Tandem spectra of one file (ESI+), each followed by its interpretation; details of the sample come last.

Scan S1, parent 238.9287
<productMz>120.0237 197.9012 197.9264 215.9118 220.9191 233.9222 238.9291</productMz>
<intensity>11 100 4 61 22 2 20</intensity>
Likely inorganic or metal-containing ion. Confidence 0.80. Elutes at 625 s.

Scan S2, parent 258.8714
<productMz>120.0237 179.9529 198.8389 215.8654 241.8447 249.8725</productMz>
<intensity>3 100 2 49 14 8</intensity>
Likely inorganic or metal-containing ion. Confidence 0.80. Elutes at 644 s.

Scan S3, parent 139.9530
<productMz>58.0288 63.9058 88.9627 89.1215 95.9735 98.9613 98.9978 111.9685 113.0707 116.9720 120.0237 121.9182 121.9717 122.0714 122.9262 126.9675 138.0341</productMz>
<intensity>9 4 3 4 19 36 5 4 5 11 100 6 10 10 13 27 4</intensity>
Precursor loses NH3 to 122.9262. Elutes at 645 s.

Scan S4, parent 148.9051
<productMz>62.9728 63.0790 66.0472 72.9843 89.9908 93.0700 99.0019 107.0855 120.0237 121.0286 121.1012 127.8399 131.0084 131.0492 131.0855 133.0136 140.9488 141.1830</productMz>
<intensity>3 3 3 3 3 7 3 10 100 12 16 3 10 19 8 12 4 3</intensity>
Unknown. Elutes at 668 s.

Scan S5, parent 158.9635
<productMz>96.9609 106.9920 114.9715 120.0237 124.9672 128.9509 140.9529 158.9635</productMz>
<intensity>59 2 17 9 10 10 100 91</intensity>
Likely inorganic or metal-containing ion. Confidence 0.80. Elutes at 681 s.

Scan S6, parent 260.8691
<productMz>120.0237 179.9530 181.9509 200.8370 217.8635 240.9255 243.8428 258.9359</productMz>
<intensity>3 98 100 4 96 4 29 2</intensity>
Likely inorganic or metal-containing ion. Confidence 0.80. Elutes at 690 s.

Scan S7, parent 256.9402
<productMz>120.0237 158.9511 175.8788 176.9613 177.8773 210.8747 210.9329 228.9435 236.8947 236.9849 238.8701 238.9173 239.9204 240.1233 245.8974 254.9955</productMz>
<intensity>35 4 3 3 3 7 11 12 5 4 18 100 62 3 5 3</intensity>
Likely inorganic or metal-containing ion. Confidence 0.80. Elutes at 692 s.

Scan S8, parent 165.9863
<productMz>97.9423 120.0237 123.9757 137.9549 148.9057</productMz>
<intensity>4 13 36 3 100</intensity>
C4H9BrNO+; most likely C4H8BrNO as [M+H]+. No structure assigned. Some main peaks are unassigned, so the spectrum may be mixed. Elutes at 693 s.

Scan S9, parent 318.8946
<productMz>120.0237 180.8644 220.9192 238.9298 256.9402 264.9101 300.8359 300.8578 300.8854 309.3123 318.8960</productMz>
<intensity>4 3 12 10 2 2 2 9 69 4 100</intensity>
Likely inorganic or metal-containing ion. Confidence 0.80. Elutes at 704 s.

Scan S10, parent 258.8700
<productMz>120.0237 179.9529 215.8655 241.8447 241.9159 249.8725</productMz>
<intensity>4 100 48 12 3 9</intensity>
Likely inorganic or metal-containing ion. Confidence 0.80. Elutes at 709 s.

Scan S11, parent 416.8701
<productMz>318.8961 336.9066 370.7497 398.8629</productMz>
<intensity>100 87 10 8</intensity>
Likely inorganic or metal-containing ion. Confidence 0.80. Elutes at 710 s.

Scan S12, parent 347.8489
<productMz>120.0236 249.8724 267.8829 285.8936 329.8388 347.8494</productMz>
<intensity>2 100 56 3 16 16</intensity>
Likely inorganic or metal-containing ion. Confidence 0.80. Elutes at 717 s.

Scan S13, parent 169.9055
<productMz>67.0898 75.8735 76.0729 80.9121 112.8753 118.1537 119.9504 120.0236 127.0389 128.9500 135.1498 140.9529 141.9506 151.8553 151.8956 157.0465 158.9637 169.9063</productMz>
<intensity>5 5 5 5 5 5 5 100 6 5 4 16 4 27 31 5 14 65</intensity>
Likely inorganic or metal-containing ion. Confidence 0.80. Elutes at 734 s.

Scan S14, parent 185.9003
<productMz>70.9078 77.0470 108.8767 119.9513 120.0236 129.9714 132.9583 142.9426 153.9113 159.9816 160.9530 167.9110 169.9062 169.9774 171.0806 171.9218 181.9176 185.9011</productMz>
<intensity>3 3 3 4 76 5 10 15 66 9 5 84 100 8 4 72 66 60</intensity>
Likely inorganic or metal-containing ion. Confidence 0.80. Elutes at 739 s.

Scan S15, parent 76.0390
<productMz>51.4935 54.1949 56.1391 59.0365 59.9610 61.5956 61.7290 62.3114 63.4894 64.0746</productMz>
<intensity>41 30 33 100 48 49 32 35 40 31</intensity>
C2H6NO2+; most likely C2H5NO2 as [M+H]+. No structure assigned. Some main peaks are unassigned, so the spectrum may be mixed. Elutes at 742 s.

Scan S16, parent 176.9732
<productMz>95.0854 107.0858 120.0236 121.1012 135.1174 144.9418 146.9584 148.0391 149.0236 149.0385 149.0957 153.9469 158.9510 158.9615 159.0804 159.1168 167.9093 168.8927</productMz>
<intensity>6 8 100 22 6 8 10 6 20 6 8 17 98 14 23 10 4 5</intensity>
Not annotated. Elutes at 743 s.

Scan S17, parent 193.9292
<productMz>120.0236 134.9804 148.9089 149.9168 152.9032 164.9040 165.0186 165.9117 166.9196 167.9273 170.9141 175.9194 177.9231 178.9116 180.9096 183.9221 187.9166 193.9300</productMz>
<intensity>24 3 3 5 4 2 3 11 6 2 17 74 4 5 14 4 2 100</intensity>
Likely inorganic or metal-containing ion. Confidence 0.80. Elutes at 744 s.

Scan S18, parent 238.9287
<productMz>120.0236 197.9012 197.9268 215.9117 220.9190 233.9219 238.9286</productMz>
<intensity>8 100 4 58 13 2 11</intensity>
Likely inorganic or metal-containing ion. Confidence 0.80. Elutes at 747 s.

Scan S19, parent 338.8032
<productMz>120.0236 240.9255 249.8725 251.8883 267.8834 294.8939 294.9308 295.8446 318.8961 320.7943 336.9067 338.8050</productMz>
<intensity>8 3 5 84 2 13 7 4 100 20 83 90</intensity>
Likely inorganic or metal-containing ion. Confidence 0.80. Elutes at 749 s.

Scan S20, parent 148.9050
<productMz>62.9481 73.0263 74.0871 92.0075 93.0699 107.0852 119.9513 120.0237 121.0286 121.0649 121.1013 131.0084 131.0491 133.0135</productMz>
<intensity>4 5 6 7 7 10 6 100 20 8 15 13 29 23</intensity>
No confident match or formula. Elutes at 755 s.

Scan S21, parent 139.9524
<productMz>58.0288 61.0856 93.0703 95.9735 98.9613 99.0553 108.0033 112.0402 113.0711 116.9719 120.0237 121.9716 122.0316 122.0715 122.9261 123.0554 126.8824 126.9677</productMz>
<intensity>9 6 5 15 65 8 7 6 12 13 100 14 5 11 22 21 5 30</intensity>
Precursor loses NH3 to 122.9261. Elutes at 769 s.

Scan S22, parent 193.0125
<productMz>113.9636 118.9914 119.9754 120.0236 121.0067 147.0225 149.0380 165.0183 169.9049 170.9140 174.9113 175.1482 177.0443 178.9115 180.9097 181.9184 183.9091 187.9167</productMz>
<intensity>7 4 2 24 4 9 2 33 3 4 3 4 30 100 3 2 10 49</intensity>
Best ion formula, uncertain: C9H5O5+. Some main peaks are unassigned, so the spectrum may be mixed. Elutes at 791 s.

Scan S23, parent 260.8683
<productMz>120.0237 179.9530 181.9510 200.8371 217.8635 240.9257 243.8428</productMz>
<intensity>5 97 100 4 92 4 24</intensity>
Likely inorganic or metal-containing ion. Confidence 0.80. Elutes at 813 s.

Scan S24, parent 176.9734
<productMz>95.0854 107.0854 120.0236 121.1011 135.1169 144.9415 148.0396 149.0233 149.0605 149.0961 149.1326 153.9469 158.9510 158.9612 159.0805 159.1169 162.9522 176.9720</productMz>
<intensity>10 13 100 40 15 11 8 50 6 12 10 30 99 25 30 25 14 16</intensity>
No annotation. Elutes at 817 s.

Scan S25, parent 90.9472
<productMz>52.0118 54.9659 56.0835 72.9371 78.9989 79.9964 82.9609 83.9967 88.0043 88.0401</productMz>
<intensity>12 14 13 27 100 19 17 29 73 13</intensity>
Precursor loses H2O to 72.9371. Elutes at 834 s.

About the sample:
Source given for the study: environmental samples
Acquired on: LTQ Orbitrap Velos Pro
Run details: setting: East Elk stream; health: hydraulic fracturing unimpacted; time: day 28; microcosm type: biotic; material: stream water; treatment: DBNPA biocide
Data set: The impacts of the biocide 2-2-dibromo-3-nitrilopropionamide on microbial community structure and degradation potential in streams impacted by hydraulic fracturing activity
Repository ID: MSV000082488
